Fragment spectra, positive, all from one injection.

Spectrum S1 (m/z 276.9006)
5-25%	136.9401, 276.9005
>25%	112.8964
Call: Probably not a sample metabolite as such: salt cluster ion, C4H6O4ClNa2K2+. Elutes at 0.4 min.

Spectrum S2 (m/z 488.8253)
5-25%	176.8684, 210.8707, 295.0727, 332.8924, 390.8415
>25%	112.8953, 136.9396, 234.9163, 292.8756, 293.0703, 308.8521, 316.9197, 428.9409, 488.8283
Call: Reads as inorganic or metal-containing ion. Elutes at 0.5 min.

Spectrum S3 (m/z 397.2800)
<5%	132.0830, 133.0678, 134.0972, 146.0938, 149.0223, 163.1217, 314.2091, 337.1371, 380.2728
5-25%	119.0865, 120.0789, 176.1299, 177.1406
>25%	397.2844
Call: Low-mass fragments fit 134.0972 C9H12N+, 119.0865 C9H11+. Elutes at 0.6 min.

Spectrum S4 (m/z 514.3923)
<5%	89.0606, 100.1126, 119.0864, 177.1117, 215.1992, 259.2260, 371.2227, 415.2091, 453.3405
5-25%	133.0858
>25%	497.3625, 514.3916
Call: Low-mass fragments fit 100.1126 C6H14N+, 89.0606 C4H9O2+. Elutes at 1.0 min.

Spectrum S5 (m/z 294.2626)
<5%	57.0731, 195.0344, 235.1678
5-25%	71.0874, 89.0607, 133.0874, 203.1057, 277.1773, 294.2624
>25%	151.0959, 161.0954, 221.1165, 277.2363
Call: Precursor loses NH3 to 277.2363. Low-mass fragments fit 89.0607 C4H9O2+. Possible markers: 89.0607 (polyethylene glycol unit). Elutes at 1.1 min.

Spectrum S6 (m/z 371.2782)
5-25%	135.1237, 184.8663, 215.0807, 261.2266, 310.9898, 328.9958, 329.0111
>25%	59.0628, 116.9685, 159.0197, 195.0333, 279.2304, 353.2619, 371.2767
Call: No confident match or formula. Elutes at 1.3 min.

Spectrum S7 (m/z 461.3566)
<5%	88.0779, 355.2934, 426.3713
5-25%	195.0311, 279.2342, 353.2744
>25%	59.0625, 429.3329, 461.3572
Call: Best ion formula, uncertain: C24H49N2O6+. Another ion of the same compound would help confirm this. Elutes at 1.4 min.

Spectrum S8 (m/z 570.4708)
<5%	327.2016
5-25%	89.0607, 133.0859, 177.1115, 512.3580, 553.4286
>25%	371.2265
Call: Best ion formula, uncertain: C33H64NO6+. This spectrum alone may not be enough to confirm it. Elutes at 2.0 min.

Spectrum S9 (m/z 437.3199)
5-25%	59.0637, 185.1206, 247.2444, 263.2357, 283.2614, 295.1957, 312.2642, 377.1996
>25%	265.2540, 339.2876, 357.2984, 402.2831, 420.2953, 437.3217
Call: Tentative formulas, best first: C21H45N2O7+ (score 0.24, explains 64%). Precursor loses NH3 to 420.2953, H2O + NH3 to 402.2831. Elutes at 2.4 min.

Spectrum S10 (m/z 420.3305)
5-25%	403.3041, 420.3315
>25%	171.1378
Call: Ion C22H46NO6+, likely [M+NH4]+ of C22H42O6; structure open. Elutes at 2.5 min.
Assigned peaks: m/z 420.3315 C22H46NO6+ (precursor) | m/z 403.3041 C22H43O6+ | m/z 171.1378 C10H19O2+
Candidates for C22H42O6 [M+NH4]+, with the chance of each: Triethylene glycol bis(2-ethylhexanoate), CCCCC(CC)C(=O)OCCOCCOCCOC(=O)C(CC)CCCC, p=30% | CCCC(CCC)C(=O)OCCOCCOCCOC(=O)C(CCC)CCC (in silico), p=6% | not listed, p=64%

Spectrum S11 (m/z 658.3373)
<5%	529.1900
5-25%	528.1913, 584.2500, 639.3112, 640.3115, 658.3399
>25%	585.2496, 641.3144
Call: Precursor loses NH3 to 641.3144. Elutes at 2.7 min.

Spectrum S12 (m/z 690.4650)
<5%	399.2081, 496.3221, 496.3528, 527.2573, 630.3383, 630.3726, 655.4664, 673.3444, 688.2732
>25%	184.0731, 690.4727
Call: Best ion formula, uncertain: C36H69NO9P+. Elutes at 2.9 min.
Assigned peaks: m/z 690.4727 C36H69NO9P+ (precursor) | m/z 184.0731 C5H15NO4P+

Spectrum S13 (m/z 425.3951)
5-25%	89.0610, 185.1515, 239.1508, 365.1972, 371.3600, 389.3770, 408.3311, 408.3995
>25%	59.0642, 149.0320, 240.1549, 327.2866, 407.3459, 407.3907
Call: Precursor loses 2 H2O to 389.3770. Elutes at 3.1 min.

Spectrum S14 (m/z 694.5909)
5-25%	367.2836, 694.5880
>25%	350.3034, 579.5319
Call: Tentative formulas, best first: C42H80NO6+ (score 0.14, explains 56%). Elutes at 3.4 min.

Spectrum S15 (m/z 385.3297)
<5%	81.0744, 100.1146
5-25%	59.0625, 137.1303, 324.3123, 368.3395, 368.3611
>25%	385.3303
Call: Ion formula C23H45O4+; adduct and structure open. Another ion of the same compound would help confirm this. Elutes at 3.6 min.

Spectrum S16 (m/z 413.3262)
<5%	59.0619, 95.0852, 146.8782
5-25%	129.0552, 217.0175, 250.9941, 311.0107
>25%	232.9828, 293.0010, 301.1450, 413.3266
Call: Low-mass fragments fit 129.0552 C6H9O3+, 95.0852 C7H11+. Elutes at 3.7 min.

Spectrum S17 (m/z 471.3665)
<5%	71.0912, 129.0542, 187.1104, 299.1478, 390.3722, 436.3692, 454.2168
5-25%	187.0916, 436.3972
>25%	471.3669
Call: Best ion formula, uncertain: C27H51O6+. Elutes at 3.7 min.

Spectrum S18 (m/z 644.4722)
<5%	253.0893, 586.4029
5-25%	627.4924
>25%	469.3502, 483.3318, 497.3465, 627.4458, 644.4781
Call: Tentative formulas, best first: C35H66NO9+ (score 0.69, explains 64%). If right, neutral C35H62O9, [M+NH4]+. Assuming C35H66NO9+: fragments: 627.4458 C35H63O9+, 497.3465 C28H49O7+, 483.3318 C27H47O7+, 469.3502 C27H49O6+. Elutes at 4.0 min.

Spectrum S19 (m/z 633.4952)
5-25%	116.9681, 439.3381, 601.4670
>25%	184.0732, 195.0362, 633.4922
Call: Tentatively the lipid SM 29:1;O2 (C34H69N2O6P, [M+H]+). A better scan would help confirm this. Elutes at 4.1 min.
Assigned peaks: m/z 633.4922 C34H70N2O6P+ (precursor) | m/z 601.4670 C33H66N2O5P+ | m/z 184.0732 C5H15NO4P+

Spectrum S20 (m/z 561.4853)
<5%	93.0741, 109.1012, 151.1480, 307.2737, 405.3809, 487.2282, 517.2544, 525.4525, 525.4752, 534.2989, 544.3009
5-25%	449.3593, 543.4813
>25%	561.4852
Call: Best ion formula, uncertain: C36H65O4+. Elutes at 4.6 min.

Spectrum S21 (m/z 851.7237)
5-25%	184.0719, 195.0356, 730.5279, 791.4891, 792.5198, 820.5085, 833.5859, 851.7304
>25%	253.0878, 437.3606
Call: Best ion formula, uncertain: C50H100NaO8+. Another ion of the same compound would help confirm this. Elutes at 5.7 min.

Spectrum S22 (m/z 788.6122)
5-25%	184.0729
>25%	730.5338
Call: Tentatively the lipid PC 36:1 (C44H86NO8P, [M+H]+). Elutes at 5.7 min.
Assigned peaks: m/z 730.5338 C40H77NO8P+ | m/z 184.0729 C5H15NO4P+

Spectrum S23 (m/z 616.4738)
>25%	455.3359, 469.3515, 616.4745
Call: Best ion formula, uncertain: C34H66NO8+. Elutes at 5.8 min.
Assigned peaks: m/z 616.4745 C34H66NO8+ (precursor) | m/z 469.3515 C27H49O6+ | m/z 455.3359 C26H47O6+

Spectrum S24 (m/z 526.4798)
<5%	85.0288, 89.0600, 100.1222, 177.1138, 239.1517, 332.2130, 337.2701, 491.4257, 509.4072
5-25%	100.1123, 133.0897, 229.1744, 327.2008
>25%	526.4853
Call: Low-mass fragments fit 100.1123 C6H14N+, 89.0600 C4H9O2+, 85.0288 C4H5O2+. Elutes at 5.8 min.

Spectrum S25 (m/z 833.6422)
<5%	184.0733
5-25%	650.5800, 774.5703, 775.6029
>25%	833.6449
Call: Ion formula C47H91N2NaO6P+; adduct and structure open. Elutes at 7.4 min.

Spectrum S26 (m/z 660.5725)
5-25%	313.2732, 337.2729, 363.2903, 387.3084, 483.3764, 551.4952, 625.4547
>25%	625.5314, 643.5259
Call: Best ion formula, uncertain: C38H78NO7+. Elutes at 7.5 min.

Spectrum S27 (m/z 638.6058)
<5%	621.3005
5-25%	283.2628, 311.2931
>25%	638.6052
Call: Best ion formula, uncertain: C40H80NO4+. Elutes at 7.6 min.
Assigned peaks: m/z 638.6052 C40H80NO4+ (precursor) | m/z 311.2931 C20H39O2+ | m/z 283.2628 C18H35O2+

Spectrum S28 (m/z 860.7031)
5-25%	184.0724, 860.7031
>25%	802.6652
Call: Best ion formula, uncertain: C49H99NO8P+. Elutes at 8.4 min.
Assigned peaks: m/z 860.7031 C49H99NO8P+ (precursor) | m/z 802.6652 C46H93NO7P+ | m/z 184.0724 C5H15NO4P+

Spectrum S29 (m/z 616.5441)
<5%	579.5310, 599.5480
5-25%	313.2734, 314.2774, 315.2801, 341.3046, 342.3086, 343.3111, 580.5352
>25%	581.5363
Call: Tentative formulas, best first: C36H74NO6+ (score 0.12, explains 48%). Elutes at 8.5 min.

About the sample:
Species: Homo sapiens
Method: positive mode QTOF
Material: fasted plasma
Clinical group: bipolar disorder
Dataset: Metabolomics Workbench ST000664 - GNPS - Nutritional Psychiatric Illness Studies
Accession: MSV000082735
